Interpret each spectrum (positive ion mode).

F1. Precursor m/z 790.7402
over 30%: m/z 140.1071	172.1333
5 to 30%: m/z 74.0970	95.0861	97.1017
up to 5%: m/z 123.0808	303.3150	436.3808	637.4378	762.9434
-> Small ions: 140.1071 C8H14NO+, 97.1017 C7H13+, 95.0861 C7H11+, 74.0970 C4H12N+. Observed at 13.8 min.

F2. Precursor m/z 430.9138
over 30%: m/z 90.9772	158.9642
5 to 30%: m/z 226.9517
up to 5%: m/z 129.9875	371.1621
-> Likely salt cluster ion: C6H6O12Na7+. Confidence 0.84. Observed at 13.8 min.

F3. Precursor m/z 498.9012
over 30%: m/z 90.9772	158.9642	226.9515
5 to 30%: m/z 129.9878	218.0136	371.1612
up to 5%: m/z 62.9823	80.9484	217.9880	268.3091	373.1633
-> Likely salt cluster ion: C7H3O10F6Na6+. Confidence 0.96. Observed at 13.8 min.

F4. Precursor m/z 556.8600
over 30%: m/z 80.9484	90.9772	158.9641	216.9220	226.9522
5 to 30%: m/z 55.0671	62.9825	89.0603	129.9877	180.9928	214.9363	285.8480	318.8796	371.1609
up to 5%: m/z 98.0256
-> Likely inorganic or metal-containing ion. Confidence 0.80. Observed at 13.8 min.

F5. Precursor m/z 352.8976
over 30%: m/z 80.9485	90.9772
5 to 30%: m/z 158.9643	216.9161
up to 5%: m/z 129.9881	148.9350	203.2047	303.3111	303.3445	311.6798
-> Likely inorganic or metal-containing ion. Confidence 0.80. Observed at 13.9 min.

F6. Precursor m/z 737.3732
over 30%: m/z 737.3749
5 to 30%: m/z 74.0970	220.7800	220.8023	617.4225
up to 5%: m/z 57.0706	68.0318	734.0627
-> Small ions: 74.0970 C4H12N+, 57.0706 C4H9+. Observed at 13.9 min.

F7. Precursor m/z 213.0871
over 30%: m/z 73.0291 [C3H5O2+]	141.0659 [C6H9N2O2+ (C3H4O2 lost)]	213.0875 [C9H13N2O4+ precursor]
up to 5%: m/z 167.0816
-> Likely formula C9H12N2O4 ([M+H]+, ion C9H13N2O4+). Confidence 0.84. Observed at 13.9 min.
Chance of each structure for C9H12N2O4 [M+H]+: 3-[3-(2-carboxyethyl)imidazol-3-ium-1-yl]propanoic acid, O=C([O-])CC[n+]1ccn(CCC(=O)O)c1 (0.13) | not listed (0.87)

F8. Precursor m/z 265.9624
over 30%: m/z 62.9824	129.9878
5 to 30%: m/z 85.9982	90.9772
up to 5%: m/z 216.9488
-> Likely inorganic or metal-containing ion. Confidence 0.80. Observed at 13.9 min.

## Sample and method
Source given for the study: environmental samples
Mass spectrometer: Q Exactive HF
Study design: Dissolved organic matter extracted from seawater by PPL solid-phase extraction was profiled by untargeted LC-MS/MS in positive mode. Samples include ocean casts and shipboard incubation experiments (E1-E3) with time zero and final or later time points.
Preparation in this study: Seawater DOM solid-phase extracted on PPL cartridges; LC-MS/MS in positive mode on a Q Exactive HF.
Setting: incubation experiment E1
Method: LC-MS/MS positive mode, Q Exactive HF
Material: seawater dissolved organic matter
Extract: PPL solid-phase extraction
Title: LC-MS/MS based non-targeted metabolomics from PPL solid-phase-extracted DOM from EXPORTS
Tags: DOM, LC-MS/MS
